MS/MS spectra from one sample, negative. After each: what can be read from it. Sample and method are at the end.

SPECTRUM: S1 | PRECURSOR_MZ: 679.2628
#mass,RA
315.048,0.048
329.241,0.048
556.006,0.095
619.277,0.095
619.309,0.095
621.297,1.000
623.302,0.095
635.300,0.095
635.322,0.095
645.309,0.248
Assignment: Best ion formula, uncertain: C31H49ClO12P-. Another ion of the same compound would help confirm this. Much of the strong signal is not assigned to this ion. RT = 4.0 min

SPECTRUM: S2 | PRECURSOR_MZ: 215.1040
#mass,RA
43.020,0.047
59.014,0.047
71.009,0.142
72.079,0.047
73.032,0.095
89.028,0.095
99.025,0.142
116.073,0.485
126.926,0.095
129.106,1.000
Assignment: Ion formula C9H15N2O4-; adduct and structure open. A better scan would help confirm this. Much of the strong signal is not assigned to this ion. RT = 4.0 min

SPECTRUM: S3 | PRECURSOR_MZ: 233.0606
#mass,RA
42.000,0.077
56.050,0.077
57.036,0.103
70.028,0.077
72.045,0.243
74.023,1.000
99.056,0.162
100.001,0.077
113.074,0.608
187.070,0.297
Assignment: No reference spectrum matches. No confident formula. Low-mass fragments fit 99.056 C4H7N2O-, 74.023 C2H4NO2-, 72.045 C3H6NO-, 56.050 C3H6N-. RT = 4.0 min

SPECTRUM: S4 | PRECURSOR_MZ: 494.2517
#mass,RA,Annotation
78.961,0.097,
113.072,0.032,
152.995,1.000,C3H6O5P-
153.994,0.032,
155.079,0.032,
171.004,0.032,
192.051,0.065,C6H10NO6-
199.062,0.032,
236.076,0.032,
407.220,0.343,C19H36O7P- (C3H5NO2 lost)
Assignment: Likely the lipid LPS 16:1 (C22H42NO9P, [M-H]-). Confidence 0.89. RT = 4.0 min

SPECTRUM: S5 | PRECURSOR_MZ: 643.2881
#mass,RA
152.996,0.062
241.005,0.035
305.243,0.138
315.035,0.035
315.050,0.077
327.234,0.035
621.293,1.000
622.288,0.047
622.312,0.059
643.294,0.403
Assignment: Ion formula C31H48O12P-; adduct and structure open. A better scan would help confirm this. Much of the strong signal is not assigned to this ion. RT = 4.0 min

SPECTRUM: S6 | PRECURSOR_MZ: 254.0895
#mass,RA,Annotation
42.000,0.108,
68.028,0.108,
111.033,1.000,
119.034,0.144,C4H7O4-
122.032,0.180,
137.044,0.244,
147.033,0.259,
162.048,0.108,
192.049,0.144,
199.834,0.144,
Assignment: Best ion formula, uncertain: C9H12N5O4-. Confidence 0.68. RT = 4.0 min

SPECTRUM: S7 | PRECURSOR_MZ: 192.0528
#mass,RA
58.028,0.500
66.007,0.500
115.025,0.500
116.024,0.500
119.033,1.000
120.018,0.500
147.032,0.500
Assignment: Best ion formula, uncertain: C7H6N5O2-. Much of the strong signal is not assigned to this ion. RT = 4.0 min

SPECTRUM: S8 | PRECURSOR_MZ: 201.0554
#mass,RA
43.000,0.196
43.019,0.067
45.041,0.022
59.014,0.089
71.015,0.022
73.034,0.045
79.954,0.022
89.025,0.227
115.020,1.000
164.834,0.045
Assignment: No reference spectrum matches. Ranked ion formulas (unconfirmed): C12H9O3- (score 0.91, explains 48%). If right, neutral C12H10O3, [M-H]-. Under C12H9O3-: peaks explained: 59.014 C2H3O2-, 43.019 C2H3O-. RT = 4.0 min

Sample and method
Source: Homo sapiens
Acquired on: ABI Sciex 6600 TripleTOF
Sample: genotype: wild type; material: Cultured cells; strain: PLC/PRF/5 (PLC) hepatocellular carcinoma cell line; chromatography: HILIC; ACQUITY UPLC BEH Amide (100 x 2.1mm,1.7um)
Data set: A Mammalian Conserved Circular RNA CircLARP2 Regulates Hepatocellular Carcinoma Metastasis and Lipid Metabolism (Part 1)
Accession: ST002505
